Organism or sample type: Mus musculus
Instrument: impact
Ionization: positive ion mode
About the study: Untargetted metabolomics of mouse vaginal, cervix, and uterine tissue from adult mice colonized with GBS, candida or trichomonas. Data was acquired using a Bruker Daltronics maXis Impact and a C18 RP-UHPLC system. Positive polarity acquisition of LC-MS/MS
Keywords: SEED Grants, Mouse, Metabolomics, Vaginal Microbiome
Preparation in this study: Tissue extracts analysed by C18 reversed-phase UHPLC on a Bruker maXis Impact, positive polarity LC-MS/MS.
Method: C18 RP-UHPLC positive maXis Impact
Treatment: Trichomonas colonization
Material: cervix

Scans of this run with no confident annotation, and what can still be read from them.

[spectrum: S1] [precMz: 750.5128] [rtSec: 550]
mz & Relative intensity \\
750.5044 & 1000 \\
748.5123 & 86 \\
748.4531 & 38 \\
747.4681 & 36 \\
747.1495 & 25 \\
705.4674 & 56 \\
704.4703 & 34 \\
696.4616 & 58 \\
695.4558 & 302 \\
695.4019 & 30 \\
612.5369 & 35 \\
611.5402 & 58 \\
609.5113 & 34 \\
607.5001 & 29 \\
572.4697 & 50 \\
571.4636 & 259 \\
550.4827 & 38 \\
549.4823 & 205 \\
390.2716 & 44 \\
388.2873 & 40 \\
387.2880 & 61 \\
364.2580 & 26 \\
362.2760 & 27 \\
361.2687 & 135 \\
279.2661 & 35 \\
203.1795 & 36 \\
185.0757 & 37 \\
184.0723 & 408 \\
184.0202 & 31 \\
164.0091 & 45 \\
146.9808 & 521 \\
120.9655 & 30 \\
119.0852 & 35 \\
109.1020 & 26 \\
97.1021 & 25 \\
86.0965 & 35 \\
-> Tentative composition C42H73NO8P+. A better scan would help confirm this.

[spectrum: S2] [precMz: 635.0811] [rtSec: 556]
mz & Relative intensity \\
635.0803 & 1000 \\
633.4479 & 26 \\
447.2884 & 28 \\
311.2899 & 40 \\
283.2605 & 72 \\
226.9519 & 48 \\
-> Reads as inorganic or metal-containing ion. A better scan would help confirm this.

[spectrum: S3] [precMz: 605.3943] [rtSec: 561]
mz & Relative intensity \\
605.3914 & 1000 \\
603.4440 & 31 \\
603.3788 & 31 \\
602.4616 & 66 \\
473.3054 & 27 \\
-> Tentative composition C30H58N2O8P+. A better scan would help confirm this.

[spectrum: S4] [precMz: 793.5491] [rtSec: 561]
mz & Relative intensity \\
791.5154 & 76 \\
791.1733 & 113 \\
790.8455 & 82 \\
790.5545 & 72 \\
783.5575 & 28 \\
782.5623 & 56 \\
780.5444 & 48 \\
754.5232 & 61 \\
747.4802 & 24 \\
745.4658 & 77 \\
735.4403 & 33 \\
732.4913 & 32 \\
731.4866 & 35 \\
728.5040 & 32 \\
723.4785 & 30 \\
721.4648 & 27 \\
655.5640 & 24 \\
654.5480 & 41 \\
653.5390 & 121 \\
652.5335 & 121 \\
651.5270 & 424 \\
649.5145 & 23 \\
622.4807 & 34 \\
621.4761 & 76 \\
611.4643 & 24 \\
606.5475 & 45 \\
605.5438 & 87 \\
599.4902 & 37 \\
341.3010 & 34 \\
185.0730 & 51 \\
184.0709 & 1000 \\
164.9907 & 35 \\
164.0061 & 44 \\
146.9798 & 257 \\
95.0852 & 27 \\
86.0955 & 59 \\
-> Tentative composition C43H80NNaO8P+. The selected precursor is its M+1 isotope peak.

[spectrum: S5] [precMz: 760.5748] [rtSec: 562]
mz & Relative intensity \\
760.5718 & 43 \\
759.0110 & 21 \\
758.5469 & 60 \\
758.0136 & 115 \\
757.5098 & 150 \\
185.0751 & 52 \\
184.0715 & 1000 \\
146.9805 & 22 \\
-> Tentative composition C42H81NO8P+. The selected precursor is its M+2 isotope peak.

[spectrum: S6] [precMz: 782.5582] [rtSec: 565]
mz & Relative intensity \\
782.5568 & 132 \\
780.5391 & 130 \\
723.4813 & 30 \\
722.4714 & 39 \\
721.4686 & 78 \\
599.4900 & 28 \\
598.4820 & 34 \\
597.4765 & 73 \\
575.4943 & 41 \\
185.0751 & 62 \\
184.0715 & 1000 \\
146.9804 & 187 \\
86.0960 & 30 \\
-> Tentative composition C42H80NNaO8P+. The selected precursor is its M+2 isotope peak.

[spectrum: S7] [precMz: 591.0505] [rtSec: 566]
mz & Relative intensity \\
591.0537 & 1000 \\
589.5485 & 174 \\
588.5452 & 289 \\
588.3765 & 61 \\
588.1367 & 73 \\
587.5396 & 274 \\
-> Reads as inorganic or metal-containing ion. A better scan would help confirm this.

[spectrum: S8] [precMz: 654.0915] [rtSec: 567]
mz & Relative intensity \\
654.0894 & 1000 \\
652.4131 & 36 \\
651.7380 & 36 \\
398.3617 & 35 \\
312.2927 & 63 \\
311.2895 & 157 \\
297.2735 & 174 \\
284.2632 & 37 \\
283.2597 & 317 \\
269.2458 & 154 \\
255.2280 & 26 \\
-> Reads as inorganic or metal-containing ion. A better scan would help confirm this.

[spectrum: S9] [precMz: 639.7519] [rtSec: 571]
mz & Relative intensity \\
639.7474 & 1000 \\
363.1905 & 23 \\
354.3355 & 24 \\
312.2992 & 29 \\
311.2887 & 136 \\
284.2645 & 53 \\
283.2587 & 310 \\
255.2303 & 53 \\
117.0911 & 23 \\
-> Reads as inorganic or metal-containing ion. A better scan would help confirm this.

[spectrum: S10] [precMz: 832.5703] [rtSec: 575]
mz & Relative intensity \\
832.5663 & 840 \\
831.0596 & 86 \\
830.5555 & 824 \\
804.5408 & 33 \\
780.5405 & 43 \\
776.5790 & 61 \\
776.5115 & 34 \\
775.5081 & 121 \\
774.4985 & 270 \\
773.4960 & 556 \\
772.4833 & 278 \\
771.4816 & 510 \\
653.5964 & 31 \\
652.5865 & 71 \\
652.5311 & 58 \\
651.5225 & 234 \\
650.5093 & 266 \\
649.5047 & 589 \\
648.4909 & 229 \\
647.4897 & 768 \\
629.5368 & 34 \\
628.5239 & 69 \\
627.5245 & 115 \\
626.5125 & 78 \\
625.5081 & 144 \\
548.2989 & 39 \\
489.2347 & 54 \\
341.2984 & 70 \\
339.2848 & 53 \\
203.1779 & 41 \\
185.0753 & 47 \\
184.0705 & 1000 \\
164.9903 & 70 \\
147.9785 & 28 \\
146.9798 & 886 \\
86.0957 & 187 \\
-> Mass differences fit C3H9N to 773.4960.

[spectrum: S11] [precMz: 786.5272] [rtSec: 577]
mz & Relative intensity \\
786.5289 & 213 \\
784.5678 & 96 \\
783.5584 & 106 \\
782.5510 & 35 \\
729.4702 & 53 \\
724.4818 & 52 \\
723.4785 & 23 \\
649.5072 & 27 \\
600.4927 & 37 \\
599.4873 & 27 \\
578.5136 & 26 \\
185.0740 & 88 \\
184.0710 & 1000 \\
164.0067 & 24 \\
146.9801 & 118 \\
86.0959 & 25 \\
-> Tentative composition C42H77NO10P+. A better scan would help confirm this.

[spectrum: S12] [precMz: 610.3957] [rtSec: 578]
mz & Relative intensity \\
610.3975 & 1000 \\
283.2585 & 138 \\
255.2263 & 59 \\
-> Tentative composition C35H58NNaO4P+. A better scan would help confirm this.

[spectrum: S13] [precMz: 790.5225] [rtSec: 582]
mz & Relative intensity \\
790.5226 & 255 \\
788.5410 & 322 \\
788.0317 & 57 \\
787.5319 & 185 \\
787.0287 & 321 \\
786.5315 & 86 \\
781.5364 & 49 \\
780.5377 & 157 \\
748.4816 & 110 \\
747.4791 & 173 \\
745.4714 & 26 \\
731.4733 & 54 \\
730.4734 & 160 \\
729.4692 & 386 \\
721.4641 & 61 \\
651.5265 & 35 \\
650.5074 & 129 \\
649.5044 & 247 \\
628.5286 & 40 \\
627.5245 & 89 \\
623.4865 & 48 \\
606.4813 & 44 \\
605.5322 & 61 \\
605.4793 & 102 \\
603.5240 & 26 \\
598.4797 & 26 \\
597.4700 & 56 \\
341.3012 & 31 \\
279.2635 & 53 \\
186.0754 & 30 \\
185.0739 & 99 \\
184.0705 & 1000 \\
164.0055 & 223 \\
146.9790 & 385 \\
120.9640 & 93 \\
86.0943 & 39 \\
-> Mass differences fit C3H6 to 748.4816, C2H8NO4P to 649.5044.

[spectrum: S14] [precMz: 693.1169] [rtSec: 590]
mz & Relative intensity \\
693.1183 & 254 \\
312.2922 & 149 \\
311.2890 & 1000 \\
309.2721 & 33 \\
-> Reads as inorganic or metal-containing ion. A better scan would help confirm this.

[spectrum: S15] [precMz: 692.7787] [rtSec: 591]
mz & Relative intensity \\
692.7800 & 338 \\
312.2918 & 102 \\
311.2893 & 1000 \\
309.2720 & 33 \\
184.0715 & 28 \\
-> Reads as inorganic or metal-containing ion. A better scan would help confirm this.
